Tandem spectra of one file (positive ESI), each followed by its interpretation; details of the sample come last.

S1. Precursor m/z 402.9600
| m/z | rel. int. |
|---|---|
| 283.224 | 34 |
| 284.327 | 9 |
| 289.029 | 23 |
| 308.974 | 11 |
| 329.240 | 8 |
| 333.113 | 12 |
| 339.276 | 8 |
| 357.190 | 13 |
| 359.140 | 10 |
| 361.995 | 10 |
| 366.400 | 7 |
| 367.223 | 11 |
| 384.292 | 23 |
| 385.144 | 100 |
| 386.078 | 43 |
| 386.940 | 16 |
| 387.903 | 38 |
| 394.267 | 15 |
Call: Likely inorganic or metal-containing ion. A better scan would help confirm this. (p = 0.78). Observed at 7.2 min.

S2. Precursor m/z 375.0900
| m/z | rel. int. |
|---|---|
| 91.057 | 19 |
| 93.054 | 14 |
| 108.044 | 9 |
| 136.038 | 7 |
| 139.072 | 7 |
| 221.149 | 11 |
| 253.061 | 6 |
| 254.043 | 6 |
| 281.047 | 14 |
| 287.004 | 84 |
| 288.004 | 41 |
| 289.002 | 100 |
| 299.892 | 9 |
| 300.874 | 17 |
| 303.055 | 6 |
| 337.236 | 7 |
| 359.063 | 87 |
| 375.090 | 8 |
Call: Low-mass fragments fit 108.044 C6H6NO+, 93.054 C3H9O3+. Observed at 6.0 min.

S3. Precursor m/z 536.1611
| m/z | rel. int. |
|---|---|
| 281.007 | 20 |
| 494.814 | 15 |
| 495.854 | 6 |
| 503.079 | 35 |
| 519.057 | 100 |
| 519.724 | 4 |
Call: Likely siloxane background ion. A better scan would help confirm this. (p = 0.93). Observed at 6.5 min.

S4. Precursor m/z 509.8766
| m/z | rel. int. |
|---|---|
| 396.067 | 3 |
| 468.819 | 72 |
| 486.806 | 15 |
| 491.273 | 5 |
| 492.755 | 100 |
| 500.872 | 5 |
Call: Likely inorganic or metal-containing ion. A better scan would help confirm this. (p = 0.78). Observed at 5.8 min.

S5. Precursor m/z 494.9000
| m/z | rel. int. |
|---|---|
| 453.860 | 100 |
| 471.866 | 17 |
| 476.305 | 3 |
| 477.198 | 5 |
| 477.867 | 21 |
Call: Likely inorganic or metal-containing ion. (p = 0.80). Observed at 6.4 min.

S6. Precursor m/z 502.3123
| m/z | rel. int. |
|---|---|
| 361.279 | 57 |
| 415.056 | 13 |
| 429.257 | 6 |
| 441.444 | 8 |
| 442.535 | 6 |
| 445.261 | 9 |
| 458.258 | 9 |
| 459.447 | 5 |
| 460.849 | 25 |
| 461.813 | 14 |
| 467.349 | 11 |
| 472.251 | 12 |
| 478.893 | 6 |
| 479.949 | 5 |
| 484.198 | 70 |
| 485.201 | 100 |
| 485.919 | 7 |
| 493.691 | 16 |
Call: Best ion formula, uncertain: C29H44NO6+. A better scan would help confirm this. Much of the strong signal is not assigned to this ion. Observed at 7.2 min.

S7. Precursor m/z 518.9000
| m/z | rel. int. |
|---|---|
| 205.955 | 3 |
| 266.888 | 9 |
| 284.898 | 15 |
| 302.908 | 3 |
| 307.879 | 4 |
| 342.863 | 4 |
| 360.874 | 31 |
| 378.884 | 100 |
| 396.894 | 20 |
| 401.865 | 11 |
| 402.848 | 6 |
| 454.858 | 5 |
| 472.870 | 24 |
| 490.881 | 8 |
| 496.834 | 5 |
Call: Likely inorganic or metal-containing ion. (p = 0.80). Observed at 6.4 min.

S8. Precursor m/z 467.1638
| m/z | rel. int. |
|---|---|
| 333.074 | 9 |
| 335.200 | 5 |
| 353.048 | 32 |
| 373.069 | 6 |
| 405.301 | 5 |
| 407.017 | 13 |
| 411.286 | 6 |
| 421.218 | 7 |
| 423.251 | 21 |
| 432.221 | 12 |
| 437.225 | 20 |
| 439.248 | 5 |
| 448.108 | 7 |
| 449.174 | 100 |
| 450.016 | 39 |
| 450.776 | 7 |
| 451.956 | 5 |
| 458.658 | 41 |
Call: Best ion formula, uncertain: C24H28NaO8+. Much of the strong signal is not assigned to this ion. Observed at 7.3 min.

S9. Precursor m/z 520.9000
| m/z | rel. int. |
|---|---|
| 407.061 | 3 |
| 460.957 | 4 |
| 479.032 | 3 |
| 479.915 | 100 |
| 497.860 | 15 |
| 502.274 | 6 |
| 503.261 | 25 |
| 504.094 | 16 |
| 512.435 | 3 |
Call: Likely inorganic or metal-containing ion. A better scan would help confirm this. (p = 0.78). Observed at 5.9 min.

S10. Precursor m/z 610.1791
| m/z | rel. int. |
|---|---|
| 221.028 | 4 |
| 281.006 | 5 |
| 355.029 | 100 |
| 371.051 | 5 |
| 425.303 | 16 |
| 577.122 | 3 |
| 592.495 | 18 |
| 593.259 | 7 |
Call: Likely siloxane background ion. A better scan would help confirm this. (p = 0.93). Observed at 7.2 min.

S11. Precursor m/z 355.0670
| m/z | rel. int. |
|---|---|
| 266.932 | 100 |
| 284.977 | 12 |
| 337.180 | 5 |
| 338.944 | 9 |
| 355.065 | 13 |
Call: Likely inorganic or metal-containing ion. (p = 0.65). Observed at 6.8 min.

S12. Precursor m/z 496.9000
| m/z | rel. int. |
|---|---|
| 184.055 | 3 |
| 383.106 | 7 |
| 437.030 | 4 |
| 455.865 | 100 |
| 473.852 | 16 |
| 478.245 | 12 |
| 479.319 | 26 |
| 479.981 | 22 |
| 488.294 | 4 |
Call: Likely inorganic or metal-containing ion. A better scan would help confirm this. (p = 0.78). Observed at 6.5 min.

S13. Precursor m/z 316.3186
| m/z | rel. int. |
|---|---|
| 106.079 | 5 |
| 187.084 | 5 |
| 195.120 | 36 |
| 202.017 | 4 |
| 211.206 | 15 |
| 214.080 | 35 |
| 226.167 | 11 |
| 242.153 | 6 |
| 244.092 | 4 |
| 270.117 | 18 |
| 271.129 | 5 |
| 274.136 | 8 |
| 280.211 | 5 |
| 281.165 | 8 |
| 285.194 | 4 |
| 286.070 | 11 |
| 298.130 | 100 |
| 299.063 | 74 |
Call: Best ion formula, uncertain: C19H42NO2+. Much of the strong signal is not assigned to this ion. Observed at 7.4 min.

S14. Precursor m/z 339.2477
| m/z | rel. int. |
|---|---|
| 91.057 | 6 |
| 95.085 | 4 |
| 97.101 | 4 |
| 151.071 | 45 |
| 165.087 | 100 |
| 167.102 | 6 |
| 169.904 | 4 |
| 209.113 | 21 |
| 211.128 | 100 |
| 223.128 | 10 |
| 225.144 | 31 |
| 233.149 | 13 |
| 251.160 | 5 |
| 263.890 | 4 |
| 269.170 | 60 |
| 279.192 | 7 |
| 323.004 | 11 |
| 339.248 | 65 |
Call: Formula candidates: C18H36NaO4+, score 0.13. Observed at 6.6 min.

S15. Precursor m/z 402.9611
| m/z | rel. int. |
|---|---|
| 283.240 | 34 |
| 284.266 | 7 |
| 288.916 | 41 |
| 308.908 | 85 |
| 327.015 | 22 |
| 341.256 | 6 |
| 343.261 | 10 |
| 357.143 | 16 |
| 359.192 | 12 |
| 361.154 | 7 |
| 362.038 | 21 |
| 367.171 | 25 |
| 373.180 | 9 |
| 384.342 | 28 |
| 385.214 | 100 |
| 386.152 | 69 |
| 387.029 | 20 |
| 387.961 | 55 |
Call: Likely inorganic or metal-containing ion. A better scan would help confirm this. (p = 0.78). Observed at 6.0 min.

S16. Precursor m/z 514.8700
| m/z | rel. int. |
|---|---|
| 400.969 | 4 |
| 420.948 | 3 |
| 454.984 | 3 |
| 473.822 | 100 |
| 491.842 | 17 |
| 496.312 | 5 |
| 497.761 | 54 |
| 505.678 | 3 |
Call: Likely inorganic or metal-containing ion. (p = 0.65). Observed at 5.8 min.

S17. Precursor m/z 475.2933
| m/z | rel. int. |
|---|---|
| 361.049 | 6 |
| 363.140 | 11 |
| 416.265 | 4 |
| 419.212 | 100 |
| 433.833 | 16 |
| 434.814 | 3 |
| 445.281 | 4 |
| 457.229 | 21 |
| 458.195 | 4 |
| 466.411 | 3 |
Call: Best ion formula, uncertain: C28H44O4P+. A better scan would help confirm this. Much of the strong signal is not assigned to this ion. Observed at 7.0 min.

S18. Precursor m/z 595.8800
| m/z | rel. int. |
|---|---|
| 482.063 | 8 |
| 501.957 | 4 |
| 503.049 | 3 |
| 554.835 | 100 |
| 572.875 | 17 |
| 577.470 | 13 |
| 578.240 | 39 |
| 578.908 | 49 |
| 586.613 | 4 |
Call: Likely inorganic or metal-containing ion. A better scan would help confirm this. (p = 0.78). Observed at 5.9 min.

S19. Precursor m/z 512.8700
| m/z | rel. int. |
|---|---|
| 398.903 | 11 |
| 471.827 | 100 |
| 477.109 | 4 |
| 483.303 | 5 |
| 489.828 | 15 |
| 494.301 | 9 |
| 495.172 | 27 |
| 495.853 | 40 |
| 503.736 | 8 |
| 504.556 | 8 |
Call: Likely inorganic or metal-containing ion. A better scan would help confirm this. (p = 0.78). Observed at 6.7 min.

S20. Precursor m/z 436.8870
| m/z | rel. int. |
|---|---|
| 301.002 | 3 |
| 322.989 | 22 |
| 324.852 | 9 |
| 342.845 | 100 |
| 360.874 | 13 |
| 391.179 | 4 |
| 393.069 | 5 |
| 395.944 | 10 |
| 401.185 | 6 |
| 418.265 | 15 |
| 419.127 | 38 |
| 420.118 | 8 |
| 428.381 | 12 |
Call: Likely inorganic or metal-containing ion. A better scan would help confirm this. (p = 0.78). Observed at 6.3 min.

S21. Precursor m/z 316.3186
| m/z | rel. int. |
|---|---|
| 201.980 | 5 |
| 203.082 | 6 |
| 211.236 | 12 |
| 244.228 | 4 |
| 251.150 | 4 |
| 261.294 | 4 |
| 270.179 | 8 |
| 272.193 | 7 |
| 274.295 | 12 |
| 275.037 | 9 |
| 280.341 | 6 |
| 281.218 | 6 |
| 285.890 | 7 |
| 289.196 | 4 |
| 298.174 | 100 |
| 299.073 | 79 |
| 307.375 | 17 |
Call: Best ion formula, uncertain: C19H42NO2+. Much of the strong signal is not assigned to this ion. Observed at 6.4 min.

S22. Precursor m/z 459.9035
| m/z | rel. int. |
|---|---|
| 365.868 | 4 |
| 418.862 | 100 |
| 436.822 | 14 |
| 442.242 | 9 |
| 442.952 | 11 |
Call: Likely inorganic or metal-containing ion. A better scan would help confirm this. (p = 0.78). Observed at 6.3 min.

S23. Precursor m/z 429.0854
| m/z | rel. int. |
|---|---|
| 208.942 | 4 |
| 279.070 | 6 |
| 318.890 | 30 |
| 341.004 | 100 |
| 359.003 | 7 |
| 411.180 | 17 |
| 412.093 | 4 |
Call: Likely siloxane background ion. A better scan would help confirm this. (p = 0.93). Observed at 6.9 min.

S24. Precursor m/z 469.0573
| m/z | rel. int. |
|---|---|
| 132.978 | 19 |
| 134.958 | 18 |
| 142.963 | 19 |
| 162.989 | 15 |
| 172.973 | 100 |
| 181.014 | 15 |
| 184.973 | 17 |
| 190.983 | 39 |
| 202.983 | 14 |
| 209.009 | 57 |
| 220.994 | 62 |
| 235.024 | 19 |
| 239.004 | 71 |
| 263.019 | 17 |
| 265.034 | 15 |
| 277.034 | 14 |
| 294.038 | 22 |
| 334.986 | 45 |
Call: Likely metal adduct ion. (p = 0.51). Observed at 6.5 min.

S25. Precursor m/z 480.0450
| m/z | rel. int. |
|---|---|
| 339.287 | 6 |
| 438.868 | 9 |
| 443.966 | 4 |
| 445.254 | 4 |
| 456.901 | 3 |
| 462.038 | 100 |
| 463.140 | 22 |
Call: Likely inorganic or metal-containing ion. A better scan would help confirm this. (p = 0.78). Observed at 7.5 min.

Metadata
Source: Homo sapiens
MS platform: LTQ Orbitrap Velos
Preparation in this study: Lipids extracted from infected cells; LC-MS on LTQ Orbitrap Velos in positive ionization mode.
Dose: MOI 5
Time: 36 h post-infection
Method: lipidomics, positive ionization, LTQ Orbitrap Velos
Treatment: icSARS-CoV delta ORF6 mutant infection
Material: cells
Strain: 2B4
Study: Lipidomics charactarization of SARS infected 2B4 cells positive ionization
Keywords: proteomics
